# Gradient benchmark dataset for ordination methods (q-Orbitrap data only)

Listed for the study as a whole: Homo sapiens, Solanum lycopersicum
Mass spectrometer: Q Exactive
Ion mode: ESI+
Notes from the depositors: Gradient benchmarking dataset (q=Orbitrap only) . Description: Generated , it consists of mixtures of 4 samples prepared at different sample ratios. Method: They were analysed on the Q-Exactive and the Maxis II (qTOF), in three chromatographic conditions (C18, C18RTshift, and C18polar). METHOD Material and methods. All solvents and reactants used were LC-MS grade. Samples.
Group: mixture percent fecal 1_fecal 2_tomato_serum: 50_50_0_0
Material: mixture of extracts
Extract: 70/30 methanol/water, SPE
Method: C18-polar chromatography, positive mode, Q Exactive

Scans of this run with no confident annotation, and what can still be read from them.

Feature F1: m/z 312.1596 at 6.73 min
84.0809 (9, C5H10N+), 86.0966 (10, C5H12N+), 103.0542 (5, C8H7+), 112.0757 (95, C6H10NO+), 131.0491 (13, C9H7O+), 141.0699 (60, C11H9+), 161.0598 (6, C10H9O2+), 164.1072 (12, C10H14NO+), 169.0648 (87, C12H9O+), 197.0598 (26, C13H9O2+), 199.0753 (23, C13H11O2+), 227.0704 (100, C14H11O3+), 312.1594 (23, precursor)
Which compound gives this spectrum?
[M+H]+ of C19H21NO3; a weak lead is Piperettine, O=C(C=CC=CC=Cc1ccc2c(c1)OCO2)N1CCCCC1 or something close to it. Estimated probability 0.53.
Candidates for C19H21NO3 [M+H]+, with the chance of each: 0.41 Piperettine, O=C(C=CC=CC=Cc1ccc2c(c1)OCO2)N1CCCCC1; 0.59 not listed

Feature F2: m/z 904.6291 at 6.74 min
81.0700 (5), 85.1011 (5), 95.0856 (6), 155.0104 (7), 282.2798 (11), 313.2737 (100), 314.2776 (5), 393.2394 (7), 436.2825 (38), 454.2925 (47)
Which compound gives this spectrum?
Low-mass fragments fit 95.0856 C7H11+, 85.1011 C6H13+. Formula: undetermined. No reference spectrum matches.

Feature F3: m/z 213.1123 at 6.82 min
71.0495 (5, C4H7O+), 73.0651 (86, C4H9O+), 81.0337 (19, C5H5O+), 83.0491 (4, C5H7O+), 93.0699 (5, C7H9+), 95.0493 (9, C6H7O+), 97.0649 (18, C6H9O+), 109.0284 (30, C6H5O2+), 111.0442 (8, C6H7O2+), 113.0597 (8, C6H9O2+), 124.0519 (19, C7H8O2+•), 125.0597 (11, C7H9O2+), 130.9582 (4), 139.0390 (82, C7H7O3+), 140.0470 (9), 141.0546 (100, C7H9O3+), 148.9685 (9), 213.1120 (81, precursor)
Annotation?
Likely formula C11H16O4 ([M+H]+, ion C11H17O4+). Estimated probability 0.83.

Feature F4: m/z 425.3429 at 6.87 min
81.0701 (16, C6H9+), 83.0856 (7, C6H11+), 85.0286 (43, C4H5O2+), 86.0320 (7), 93.0699 (7, C7H9+), 95.0856 (17, C7H11+), 99.0440 (5, C5H7O2+), 105.0698 (4, C8H9+), 107.0858 (7, C8H11+), 109.1011 (12, C8H13+), 119.0858 (7, C9H11+), 121.1012 (6), 123.1167 (6, C9H15+), 135.1173 (6), 137.0965 (5, C9H13O+), 137.1323 (5, C10H17+), 146.0811 (4), 149.0962 (16, C10H13O+), 151.0757 (7, C9H11O2+), 165.0911 (100, C10H13O2+), 189.0906 (5, C12H13O2+), 189.1269 (6, C13H17O+), 191.1061 (5, C12H15O2+), 203.1071 (8, C13H15O2+), 205.1223 (14, C13H17O2+), 217.1224 (4, C14H17O2+), 425.3436 (41, precursor)
Identity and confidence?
[M+H]+ of C29H44O2; a weak lead is alpha-Tocotrienol, CC(C)=CCCC(C)=CCCC(C)=CCCC1(C)CCc2c(C)c(O)c(C)c(C)c2O1 or something close to it. Class: Prenol lipids. Estimated probability 0.52.
Candidates for C29H44O2 [M+H]+, with the chance of each: 0.24 alpha-Tocotrienol, CC(C)=CCCC(C)=CCCC(C)=CCCC1(C)CCc2c(C)c(O)c(C)c(C)c2O1; 0.06 C=C(CCC=C(C)CCC=C(C)CCC=C(C)C)CCc1c(C)c(O)c(C)c(C)c1O; 0.04 C=CC(=C(C)CCC=C(C)CCCC(C)C)C1(C)CCc2c(C)c(O)c(C)c(C)c2O1; 0.66 not listed

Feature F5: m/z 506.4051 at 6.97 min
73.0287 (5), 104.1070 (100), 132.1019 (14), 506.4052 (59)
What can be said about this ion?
Low-mass fragments fit 132.1019 C6H14NO2+, 104.1070 C5H14NO+. Ranked ion formulas (unconfirmed): C27H56NO7+, score 0.87. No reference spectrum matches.

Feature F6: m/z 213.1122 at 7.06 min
71.0495 (6, C4H7O+), 73.0651 (85, C4H9O+), 81.0337 (20, C5H5O+), 93.0335 (4, C6H5O+), 93.0700 (5, C7H9+), 95.0492 (11, C6H7O+), 95.0854 (4, C7H11+), 97.0285 (5, C5H5O2+), 97.0649 (21, C6H9O+), 109.0285 (30, C6H5O2+), 111.0441 (7, C6H7O2+), 113.0596 (7, C6H9O2+), 124.0520 (17, C7H8O2+•), 125.0597 (12, C7H9O2+), 139.0390 (81, C7H7O3+), 140.0470 (10, C7H8O3+•), 141.0546 (100, C7H9O3+), 148.9684 (8), 213.1122 (82, precursor)
Best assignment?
Likely formula C11H16O4 ([M+H]+, ion C11H17O4+). Estimated probability 0.83.

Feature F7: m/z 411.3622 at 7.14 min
71.0858 (5, C5H11+), 81.0336 (6, C5H5O+), 81.0700 (8, C6H9+), 83.0856 (6, C6H11+), 93.0700 (5, C7H9+), 95.0855 (6, C7H11+), 97.1012 (5, C7H13+), 98.9754 (5), 99.0804 (4, C6H11O+), 109.1012 (6, C8H13+), 116.9859 (4), 121.1011 (5), 149.0961 (100, C10H13O+), 151.0753 (5), 174.1039 (8), 175.1117 (42, C12H15O+), 187.1116 (4, C13H15O+), 189.1273 (64, C13H17O+), 201.1272 (8, C14H17O+), 203.1430 (13, C14H19O+), 411.3637 (20, precursor)
What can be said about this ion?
[M+H]+ of C29H46O; a weak lead is CC(C)=CCCC(C)CCCC(C)=CCCC1(C)CCc2cc(C)c(C)c(C)c2O1 or something close to it. Class: Prenol lipids. Estimated probability 0.51.
Candidates, with the chance of each: 0.09 CC(C)=CCCC(C)CCCC(C)=CCCC1(C)CCc2cc(C)c(C)c(C)c2O1 as [M+H]+; 0.06 CC(C)=CCCC(C)CCCC(C)CCCC1(C)CCc2c(C)c(O)c(C)c(C)c2O1 as [M+H-H2O]+; 0.03 CC(C)=CCCC(C)CCCC(C)=CCCC1(C)CCc2c(C)cc(C)c(C)c2O1 as [M+H]+ (in silico); 0.82 not listed

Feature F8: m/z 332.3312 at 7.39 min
91.0543 (8, C7H7+), 117.0699 (7, C9H9+), 119.0855 (100, C9H11+), 212.2373 (15, C14H30N+), 332.3312 (44, precursor)
Best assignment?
[M]+ of C23H42N; a weak lead is dodecyl-[(4-ethylphenyl)methyl]-dimethylazanium, CCCCCCCCCCCC[N+](C)(C)Cc1ccc(CC)cc1 or something close to it. Estimated probability 0.52.
Candidates for C23H42N [M]+, with the chance of each: 0.48 dodecyl-[(4-ethylphenyl)methyl]-dimethylazanium, CCCCCCCCCCCC[N+](C)(C)Cc1ccc(CC)cc1; 0.52 not listed

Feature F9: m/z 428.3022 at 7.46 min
79.0545 (21, C6H7+), 81.0337 (52, C5H5O+), 81.0700 (33, C6H9+), 83.0494 (11, C5H7O+), 83.0857 (10, C6H11+), 91.0541 (20, C7H7+), 93.0700 (24, C7H9+), 95.0491 (16, C6H7O+), 95.0855 (28, C7H11+), 97.1013 (13, C7H13+), 105.0700 (19, C8H9+), 107.0492 (12, C7H7O+), 107.0855 (18, C8H11+), 109.1013 (16, C8H13+), 117.0698 (12, C9H9+), 119.0855 (18, C9H11+), 121.0648 (33, C8H9O+), 121.1012 (13), 125.0961 (100, C8H13O+), 131.0854 (24, C10H11+), 133.1010 (18, C10H13+), 135.0803 (10, C9H11O+), 145.1012 (16, C11H13+), 147.1168 (10, C11H15+), 149.0959 (16, C10H13O+), 151.1117 (18, C10H15O+), 157.1012 (11, C12H13+), 159.1164 (14, C12H15+), 171.1171 (10, C13H15+), 175.1121 (11, C12H15O+), 177.1277 (23, C12H17O+), 209.1538 (16, C13H21O2+), 297.2221 (10, C21H29O+), 309.2787 (9, C20H37O2+), 315.2320 (44, C21H31O2+), 333.2420 (12, C21H33O3+)
Annotation?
Likely formula C23H38O6 ([M+NH4]+, ion C23H42NO6+). Estimated probability 0.73.

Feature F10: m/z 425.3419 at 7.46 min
81.0700 (12, C6H9+), 93.0698 (7, C7H9+), 95.0856 (11, C7H11+), 107.0856 (7, C8H11+), 109.1013 (12, C8H13+), 119.0858 (4, C9H11+), 121.1013 (11), 123.1167 (8, C9H15+), 133.1010 (5, C10H13+), 135.1169 (8), 149.0962 (100, C10H13O+), 149.1320 (6, C11H17+), 165.0911 (44, C10H13O2+), 175.1118 (17, C12H15O+), 187.1115 (5, C13H15O+), 189.1274 (64, C13H17O+), 201.1272 (8, C14H17O+), 203.1431 (14, C14H19O+), 425.3370 (11, precursor)
Annotation?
[M+H]+ of C29H44O2; a weak lead is alpha-Tocotrienol, CC(C)=CCCC(C)=CCCC(C)=CCCC1(C)CCc2c(C)c(O)c(C)c(C)c2O1 or something close to it. Class: Prenol lipids. Estimated probability 0.51.
Candidates for C29H44O2 [M+H]+, with the chance of each: 0.24 alpha-Tocotrienol, CC(C)=CCCC(C)=CCCC(C)=CCCC1(C)CCc2c(C)c(O)c(C)c(C)c2O1; 0.10 CC(=CCCC(C)=CCCC(C)=CCCC1(C)CCc2c(C)cc(C)c(C)c2O1)CO (in silico); 0.66 not listed

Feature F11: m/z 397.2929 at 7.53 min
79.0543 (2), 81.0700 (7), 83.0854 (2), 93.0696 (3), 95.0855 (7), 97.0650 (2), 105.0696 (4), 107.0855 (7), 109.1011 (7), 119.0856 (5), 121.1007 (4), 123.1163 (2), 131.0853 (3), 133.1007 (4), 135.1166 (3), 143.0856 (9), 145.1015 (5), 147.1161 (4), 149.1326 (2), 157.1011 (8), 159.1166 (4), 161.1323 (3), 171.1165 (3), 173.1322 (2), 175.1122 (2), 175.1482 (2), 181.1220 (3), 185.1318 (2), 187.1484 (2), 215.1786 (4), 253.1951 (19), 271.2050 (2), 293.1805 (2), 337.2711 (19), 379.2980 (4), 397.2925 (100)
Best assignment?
Precursor loses C2H4O2 to 337.2711. Low-mass fragments fit 173.1322 C13H17+, 171.1165 C13H15+, 161.1323 C12H17+, 159.1166 C12H15+, 157.1011 C12H13+, 149.1326 C11H17+, 145.1015 C11H13+, 143.0856 C11H11+, 133.1007 C10H13+, 131.0853 C10H11+, 123.1163 C9H15+, 119.0856 C9H11+, 109.1011 C8H13+, 107.0855 C8H11+, 105.0696 C8H9+, 97.0650 C6H9O+, 95.0855 C7H11+, 93.0696 C7H9+, 83.0854 C6H11+, 81.0700 C6H9+, 79.0543 C6H7+. Ranked ion formulas (unconfirmed): C21H42NaO5+, score 0.09. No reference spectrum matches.

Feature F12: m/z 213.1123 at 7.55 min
73.0651 (77, C4H9O+), 81.0337 (17, C5H5O+), 95.0492 (7, C6H7O+), 97.0284 (4, C5H5O2+), 97.0649 (17, C6H9O+), 109.0285 (29, C6H5O2+), 111.0440 (7, C6H7O2+), 113.0599 (6, C6H9O2+), 124.0519 (19, C7H8O2+•), 125.0598 (10, C7H9O2+), 139.0390 (75, C7H7O3+), 140.0469 (10, C7H8O3+•), 141.0546 (100, C7H9O3+), 148.9684 (7), 213.1122 (75, precursor)
What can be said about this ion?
Likely formula C11H16O4 ([M+H]+, ion C11H17O4+). Estimated probability 0.84.

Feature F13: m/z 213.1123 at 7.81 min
71.0494 (4, C4H7O+), 73.0651 (83, C4H9O+), 81.0337 (22, C5H5O+), 93.0699 (6, C7H9+), 95.0491 (9, C6H7O+), 97.0648 (19, C6H9O+), 109.0285 (27, C6H5O2+), 111.0441 (7, C6H7O2+), 113.0596 (6, C6H9O2+), 124.0519 (19, C7H8O2+•), 125.0597 (11, C7H9O2+), 139.0389 (76, C7H7O3+), 140.0467 (10), 141.0546 (100, C7H9O3+), 148.9688 (8), 213.1121 (77, precursor)
Identity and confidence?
Likely formula C11H16O4 ([M+H]+, ion C11H17O4+). Estimated probability 0.84.

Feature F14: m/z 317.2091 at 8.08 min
71.0858 (8, C5H11+), 79.0545 (5, C6H7+), 81.0337 (19, C5H5O+), 81.0700 (7, C6H9+), 83.0493 (4, C5H7O+), 83.0857 (1, C6H11+), 91.0543 (4, C7H7+), 93.0699 (7, C7H9+), 95.0493 (4, C6H7O+), 95.0855 (4, C7H11+), 97.0649 (3, C6H9O+), 99.0805 (7, C6H11O+), 105.0700 (3, C8H9+), 107.0492 (3, C7H7O+), 107.0856 (3, C8H11+), 109.0649 (1, C7H9O+), 109.1014 (2, C8H13+), 117.0697 (1, C9H9+), 119.0853 (3, C9H11+), 121.0648 (3, C8H9O+), 121.1012 (3), 127.1118 (1, C8H15O+), 131.0855 (3, C10H11+), 133.1008 (2, C10H13+), 135.0804 (1, C9H11O+), 135.1163 (2), 145.1013 (2, C11H13+), 147.1171 (2, C11H15+), 149.1329 (1, C11H17+), 153.1275 (3, C10H17O+), 159.1173 (1, C12H15+), 161.1326 (1, C12H17+), 185.1325 (1), 203.1439 (2, C14H19O+), 299.2373 (1), 317.2094 (100, precursor)
What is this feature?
Likely formula C18H30O3 ([M+Na]+, ion C18H30NaO3+). Estimated probability 0.87.

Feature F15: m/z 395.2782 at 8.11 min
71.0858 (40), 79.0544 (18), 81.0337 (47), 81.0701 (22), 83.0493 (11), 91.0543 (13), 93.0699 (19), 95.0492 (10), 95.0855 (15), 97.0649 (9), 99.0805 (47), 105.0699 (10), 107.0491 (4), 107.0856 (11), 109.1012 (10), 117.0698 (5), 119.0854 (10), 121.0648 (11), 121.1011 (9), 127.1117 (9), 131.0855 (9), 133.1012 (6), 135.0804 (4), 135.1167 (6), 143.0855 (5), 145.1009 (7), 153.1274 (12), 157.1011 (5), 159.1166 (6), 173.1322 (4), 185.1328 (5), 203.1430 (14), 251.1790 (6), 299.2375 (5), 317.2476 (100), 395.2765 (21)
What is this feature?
Low-mass fragments fit 159.1166 C12H15+, 157.1011 C12H13+, 153.1274 C10H17O+, 145.1009 C11H13+, 143.0855 C11H11+, 133.1012 C10H13+, 131.0855 C10H11+, 127.1117 C8H15O+, 121.0648 C8H9O+, 119.0854 C9H11+, 117.0698 C9H9+, 109.1012 C8H13+, 107.0856 C8H11+, 105.0699 C8H9+, 99.0805 C6H11O+, 97.0649 C6H9O+, 95.0855 C7H11+, 95.0492 C6H7O+, 93.0699 C7H9+, 91.0543 C7H7+, 83.0493 C5H7O+, 81.0701 C6H9+, 81.0337 C5H5O+, 79.0544 C6H7+, 71.0858 C5H11+. Formula: undetermined. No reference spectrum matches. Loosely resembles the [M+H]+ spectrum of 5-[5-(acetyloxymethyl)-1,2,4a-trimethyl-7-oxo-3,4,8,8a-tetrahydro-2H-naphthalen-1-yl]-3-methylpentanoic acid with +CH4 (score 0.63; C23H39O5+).
